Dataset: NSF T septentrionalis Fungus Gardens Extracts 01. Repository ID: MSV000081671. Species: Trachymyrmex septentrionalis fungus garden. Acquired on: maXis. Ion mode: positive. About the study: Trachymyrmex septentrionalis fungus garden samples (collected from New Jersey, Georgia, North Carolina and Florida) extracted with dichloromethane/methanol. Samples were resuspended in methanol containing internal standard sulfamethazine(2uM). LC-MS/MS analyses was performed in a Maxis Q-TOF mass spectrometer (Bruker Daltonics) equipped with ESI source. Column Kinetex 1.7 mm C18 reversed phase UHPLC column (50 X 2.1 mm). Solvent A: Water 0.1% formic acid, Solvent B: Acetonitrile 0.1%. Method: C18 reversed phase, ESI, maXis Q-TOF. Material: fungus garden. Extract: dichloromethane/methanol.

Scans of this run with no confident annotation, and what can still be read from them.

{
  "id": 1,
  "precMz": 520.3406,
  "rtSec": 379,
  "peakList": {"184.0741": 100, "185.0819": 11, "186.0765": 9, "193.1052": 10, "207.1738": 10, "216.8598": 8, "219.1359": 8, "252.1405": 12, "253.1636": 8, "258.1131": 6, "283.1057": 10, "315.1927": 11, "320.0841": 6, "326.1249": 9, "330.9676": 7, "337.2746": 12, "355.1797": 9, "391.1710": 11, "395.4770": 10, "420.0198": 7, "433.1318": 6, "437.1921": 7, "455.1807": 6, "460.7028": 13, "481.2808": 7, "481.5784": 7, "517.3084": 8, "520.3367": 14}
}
Best ion formula, uncertain: C26H51NO7P+. Class: Glycerophospholipids. Estimated probability 0.57.
Peak formulas, by exact mass: 184.0741 C5H15NO4P+; 207.1738 C14H23O+; 258.1131 C15H16NO3+; 315.1927 C13H32O6P+; 337.2746 C21H37O3+; 520.3367 precursor

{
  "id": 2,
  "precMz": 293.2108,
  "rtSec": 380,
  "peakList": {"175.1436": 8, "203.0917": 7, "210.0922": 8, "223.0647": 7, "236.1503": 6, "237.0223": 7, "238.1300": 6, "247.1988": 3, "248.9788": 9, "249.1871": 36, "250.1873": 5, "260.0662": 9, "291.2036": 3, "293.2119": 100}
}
Best ion formula, uncertain: C18H29O3+. A better scan would help confirm this.

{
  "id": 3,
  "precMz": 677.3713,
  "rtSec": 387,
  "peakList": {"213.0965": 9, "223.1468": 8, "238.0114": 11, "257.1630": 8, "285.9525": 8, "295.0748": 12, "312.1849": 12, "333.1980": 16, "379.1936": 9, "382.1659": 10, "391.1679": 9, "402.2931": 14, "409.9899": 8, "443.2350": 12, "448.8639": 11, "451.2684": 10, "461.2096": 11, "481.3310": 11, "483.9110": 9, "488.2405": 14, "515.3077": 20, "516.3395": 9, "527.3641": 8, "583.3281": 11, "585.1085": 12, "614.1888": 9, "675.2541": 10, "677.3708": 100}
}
Best ion formula, uncertain: C31H58NaO14+. This ion alone may not settle the call.

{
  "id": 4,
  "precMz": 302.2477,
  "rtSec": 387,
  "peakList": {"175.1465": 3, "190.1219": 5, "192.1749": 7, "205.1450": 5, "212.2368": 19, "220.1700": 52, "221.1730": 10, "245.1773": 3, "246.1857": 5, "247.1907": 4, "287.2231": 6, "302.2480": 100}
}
Ion C20H32NO+, likely [M+H]+ of C20H31NO; structure open. Estimated probability 0.88.
Peak formulas, by exact mass: 190.1219 C12H16NO+; 192.1749 C13H22N+; 220.1700 C14H22NO+; 246.1857 C16H24NO+; 287.2231 C19H29NO+•; 302.2480 precursor

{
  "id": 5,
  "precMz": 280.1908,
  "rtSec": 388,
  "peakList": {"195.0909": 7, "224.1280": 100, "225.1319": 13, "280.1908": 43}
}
Ion C16H26NO3+, likely [M+H]+ of C16H25NO3; structure open. A better scan would help confirm this. Estimated probability 0.72.
Peak formulas, by exact mass: 224.1280 C12H18NO3+; 280.1908 precursor

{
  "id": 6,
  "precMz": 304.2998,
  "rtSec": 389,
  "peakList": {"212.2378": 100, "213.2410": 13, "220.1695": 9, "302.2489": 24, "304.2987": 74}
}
Composition C21H38N+; not identified further. Class: Benzene and substituted derivatives. A better scan would help confirm this. Estimated probability 0.98.
Peak formulas, by exact mass: 212.2378 C14H30N+; 304.2987 precursor

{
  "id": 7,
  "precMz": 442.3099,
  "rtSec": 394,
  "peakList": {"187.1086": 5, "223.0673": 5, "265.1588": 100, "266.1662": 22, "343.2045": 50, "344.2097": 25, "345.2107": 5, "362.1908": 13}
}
Best ion formula, uncertain: C31H40NO+. Estimated probability 0.54.
Peak formulas, by exact mass: 265.1588 C19H21O+; 266.1662 C19H22O+•; 343.2045 C25H27O+

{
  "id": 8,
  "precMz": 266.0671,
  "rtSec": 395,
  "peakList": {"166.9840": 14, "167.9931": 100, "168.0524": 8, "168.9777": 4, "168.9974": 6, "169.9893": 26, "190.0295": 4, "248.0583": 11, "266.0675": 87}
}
Tentatively 2-(1,3-benzothiazol-2-ylsulfanyl)cyclohexan-1-ol, OC1CCCCC1Sc1nc2ccccc2s1 (C13H15NOS2, [M+H]+). Class: Benzothiazoles. A better scan would help confirm this. Estimated probability 0.56.
Structure candidates for C13H15NOS2 [M+H]+, most likely first: 2-(1,3-benzothiazol-2-ylsulfanyl)cyclohexan-1-ol, OC1CCCCC1Sc1nc2ccccc2s1 0.56; not listed 0.44
Peak formulas, by exact mass: 167.9931 C7H6NS2+; 168.9777 C7H5OS2+; 266.0675 precursor

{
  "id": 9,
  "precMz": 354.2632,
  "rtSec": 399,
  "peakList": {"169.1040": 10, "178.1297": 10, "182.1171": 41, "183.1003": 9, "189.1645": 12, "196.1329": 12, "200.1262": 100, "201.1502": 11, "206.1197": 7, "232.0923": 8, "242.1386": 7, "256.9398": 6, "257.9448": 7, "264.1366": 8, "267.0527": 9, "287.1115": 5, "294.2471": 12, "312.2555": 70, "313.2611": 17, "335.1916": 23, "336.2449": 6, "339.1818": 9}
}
Composition C20H36NO4+; not identified further. A better scan would help confirm this.

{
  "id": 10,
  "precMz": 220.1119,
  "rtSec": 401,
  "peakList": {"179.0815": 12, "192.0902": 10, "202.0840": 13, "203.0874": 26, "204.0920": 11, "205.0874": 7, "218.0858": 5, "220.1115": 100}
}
Composition C16H14N+; not identified further. A better scan would help confirm this.

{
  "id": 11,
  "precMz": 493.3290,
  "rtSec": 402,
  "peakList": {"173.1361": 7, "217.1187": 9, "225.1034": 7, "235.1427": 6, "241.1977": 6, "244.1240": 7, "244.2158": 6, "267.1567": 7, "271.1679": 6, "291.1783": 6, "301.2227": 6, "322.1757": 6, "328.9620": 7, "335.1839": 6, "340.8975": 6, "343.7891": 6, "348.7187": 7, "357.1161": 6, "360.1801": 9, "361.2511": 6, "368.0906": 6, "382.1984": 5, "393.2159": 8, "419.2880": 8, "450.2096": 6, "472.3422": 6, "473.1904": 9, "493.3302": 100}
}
Best ion formula, uncertain: C30H46NaO4+.

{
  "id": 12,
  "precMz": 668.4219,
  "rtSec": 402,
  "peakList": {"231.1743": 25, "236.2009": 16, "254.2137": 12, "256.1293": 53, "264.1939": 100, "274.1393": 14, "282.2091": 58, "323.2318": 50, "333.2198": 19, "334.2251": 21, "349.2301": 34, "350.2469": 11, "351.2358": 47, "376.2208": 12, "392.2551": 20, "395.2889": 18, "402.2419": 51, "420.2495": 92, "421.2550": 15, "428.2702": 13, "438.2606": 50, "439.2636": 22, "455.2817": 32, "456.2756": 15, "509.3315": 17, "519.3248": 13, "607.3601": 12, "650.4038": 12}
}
Ion C33H58N5O9+, likely [M+H]+ of C33H57N5O9; structure open. Estimated probability 0.77.
Structure candidates for C33H57N5O9 [M+H]+, most likely first: Stephensiolide F, CCCCCCC=CCCCC(=O)NC1C(=O)NC(CO)C(=O)NC(CO)C(=O)NC(C(C)C)C(=O)NC(C(C)CC)C(=O)OC1C 0.34; CC(C)CC1NC(=O)C(C(C)C)NC(=O)C(C)NC(=O)CNC(=O)CC(CCCCCCCCC(=O)O)OC(=O)C(C(C)C)NC1=O (in silico) 0.03; not listed 0.63
Peak formulas, by exact mass: 231.1743 C16H23O+; 236.2009 C15H26NO+; 256.1293 C11H18N3O4+; 274.1393 C11H20N3O5+; 282.2091 C19H26N2+•; 323.2318 C18H31N2O3+; 334.2251 C19H30N2O3+•; 350.2469 C24H32NO+; 392.2551 C21H34N3O4+; 420.2495 C22H34N3O5+; 428.2702 C16H38N5O8+; 438.2606 C22H36N3O6+; 509.3315 C26H45N4O6+; 607.3601 C32H51N2O9+

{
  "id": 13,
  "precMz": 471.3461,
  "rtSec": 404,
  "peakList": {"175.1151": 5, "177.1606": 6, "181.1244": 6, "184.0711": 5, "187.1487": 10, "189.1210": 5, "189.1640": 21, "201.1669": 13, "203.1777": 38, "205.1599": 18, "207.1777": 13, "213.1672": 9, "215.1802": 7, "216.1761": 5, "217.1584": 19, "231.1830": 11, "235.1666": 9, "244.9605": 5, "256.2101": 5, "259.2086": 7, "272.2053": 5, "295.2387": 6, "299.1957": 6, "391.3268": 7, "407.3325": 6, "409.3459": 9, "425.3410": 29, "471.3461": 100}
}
Composition C30H47O4+; not identified further.

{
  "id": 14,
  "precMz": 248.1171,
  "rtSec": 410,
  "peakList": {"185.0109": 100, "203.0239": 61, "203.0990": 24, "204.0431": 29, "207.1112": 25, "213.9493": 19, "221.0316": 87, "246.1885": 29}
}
Likely metal adduct ion. Estimated probability 0.53.

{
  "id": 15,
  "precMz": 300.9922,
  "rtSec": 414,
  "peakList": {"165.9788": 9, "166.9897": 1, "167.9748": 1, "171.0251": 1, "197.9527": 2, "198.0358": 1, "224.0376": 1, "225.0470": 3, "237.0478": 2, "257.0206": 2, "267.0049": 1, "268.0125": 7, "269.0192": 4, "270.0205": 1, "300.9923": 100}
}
Ion C14H9N2S3+, likely [M+H]+ of C14H8N2S3; structure open. Estimated probability 0.97.
Structure candidates for C14H8N2S3 [M+H]+, most likely first: 1-isothiocyanato-4-(4-isothiocyanatophenyl)sulfanylbenzene, S=C=Nc1ccc(Sc2ccc(N=C=S)cc2)cc1 0.04; 2-(1,3-benzothiazol-2-ylsulfanyl)-1,3-benzothiazole, c1ccc2sc(Sc3nc4ccccc4s3)nc2c1 0.03; 1-isothiocyanato-2-(2-isothiocyanatophenyl)sulfanylbenzene, S=C=Nc1ccccc1Sc1ccccc1N=C=S 0.03; 3-(1,3-benzothiazol-2-yl)-1,3-benzothiazole-2-thione, S=c1sc2ccccc2n1-c1nc2ccccc2s1 0.03; 2-(4-isothiocyanatophenyl)sulfanyl-1,3-benzothiazole, S=C=Nc1ccc(Sc2nc3ccccc3s2)cc1 0.03; not listed 0.84
Peak formulas, by exact mass: 225.0470 C13H9N2S+; 237.0478 C14H9N2S+; 257.0206 C13H9N2S2+; 268.0125 C14H8N2S2+•; 269.0192 C14H9N2S2+; 300.9923 precursor

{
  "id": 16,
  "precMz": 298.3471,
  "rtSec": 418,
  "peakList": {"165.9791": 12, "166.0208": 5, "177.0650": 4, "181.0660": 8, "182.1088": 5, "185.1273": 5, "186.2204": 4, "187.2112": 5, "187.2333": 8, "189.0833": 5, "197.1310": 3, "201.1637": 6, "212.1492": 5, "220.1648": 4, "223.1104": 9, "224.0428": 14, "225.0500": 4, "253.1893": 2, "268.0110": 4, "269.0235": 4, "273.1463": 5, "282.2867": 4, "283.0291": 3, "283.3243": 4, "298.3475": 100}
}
Composition C20H44N+; not identified further. A better scan would help confirm this.

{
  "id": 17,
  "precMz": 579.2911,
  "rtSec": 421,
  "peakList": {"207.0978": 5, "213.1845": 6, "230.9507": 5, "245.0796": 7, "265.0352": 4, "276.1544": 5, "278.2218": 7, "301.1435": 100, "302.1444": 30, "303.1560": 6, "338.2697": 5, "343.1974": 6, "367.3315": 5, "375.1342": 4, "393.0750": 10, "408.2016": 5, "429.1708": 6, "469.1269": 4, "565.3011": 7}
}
Best ion formula, uncertain: C32H44NaO8+. A better scan would help confirm this. Estimated probability 0.89.
Peak formulas, by exact mass: 213.1845 C13H25O2+; 245.0796 C14H13O4+; 265.0352 C12H9O7+; 301.1435 C18H21O4+; 303.1560 C16H24NaO4+

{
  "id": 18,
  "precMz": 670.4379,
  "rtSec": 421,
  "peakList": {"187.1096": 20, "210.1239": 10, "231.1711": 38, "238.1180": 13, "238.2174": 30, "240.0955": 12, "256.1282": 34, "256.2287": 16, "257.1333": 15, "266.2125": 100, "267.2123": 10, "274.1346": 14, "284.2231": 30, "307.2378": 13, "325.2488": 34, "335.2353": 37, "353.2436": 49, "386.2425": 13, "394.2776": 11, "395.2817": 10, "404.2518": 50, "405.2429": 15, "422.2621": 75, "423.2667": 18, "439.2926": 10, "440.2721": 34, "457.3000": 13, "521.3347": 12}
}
[M+H]+ of C33H59N5O9; a weak lead is Stephensiolide I, CCCCCCCCCCCC(=O)NC1C(=O)NC(CO)C(=O)NC(CO)C(=O)NC(C(C)C)C(=O)NC(C(C)CC)C(=O)OC1C or something close to it. Estimated probability 0.51.
Structure candidates for C33H59N5O9 [M+H]+, most likely first: Stephensiolide I, CCCCCCCCCCCC(=O)NC1C(=O)NC(CO)C(=O)NC(CO)C(=O)NC(C(C)C)C(=O)NC(C(C)CC)C(=O)OC1C 0.27; not listed 0.73
Peak formulas, by exact mass: 187.1096 C11H13N3+•; 210.1239 C10H16N3O2+; 231.1711 C11H23N2O3+; 238.1180 C11H16N3O3+; 238.2174 C15H28NO+; 256.1282 C11H18N3O4+; 266.2125 C16H28NO2+; 284.2231 C16H30NO3+; 307.2378 C18H31N2O2+; 325.2488 C18H33N2O3+; 353.2436 C19H33N2O4+; 386.2425 C19H34N2O6+•; 440.2721 C17H38N5O8+; 457.3000 C22H41N4O6+

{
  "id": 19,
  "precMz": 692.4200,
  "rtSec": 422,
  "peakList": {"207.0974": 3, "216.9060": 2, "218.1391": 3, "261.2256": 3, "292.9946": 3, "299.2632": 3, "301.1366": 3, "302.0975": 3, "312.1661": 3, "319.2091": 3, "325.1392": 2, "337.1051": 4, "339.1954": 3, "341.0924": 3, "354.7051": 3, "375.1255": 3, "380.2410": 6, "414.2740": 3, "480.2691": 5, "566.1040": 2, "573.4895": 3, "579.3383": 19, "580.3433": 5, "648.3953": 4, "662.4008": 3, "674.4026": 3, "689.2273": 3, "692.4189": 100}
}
Ion C33H59N5NaO9+, likely [M+Na]+ of C33H59N5O9; structure open. A better scan would help confirm this. Estimated probability 0.74.
Structure candidates for C33H59N5O9 [M+Na]+, most likely first: Stephensiolide I, CCCCCCCCCCCC(=O)NC1C(=O)NC(CO)C(=O)NC(CO)C(=O)NC(C(C)C)C(=O)NC(C(C)CC)C(=O)OC1C 0.15; not listed 0.85
Peak formulas, by exact mass: 207.0974 C7H15N2O5+; 301.1366 C11H22N2NaO6+; 319.2091 C15H28N4NaO2+; 339.1954 C22H27O3+; 692.4189 precursor
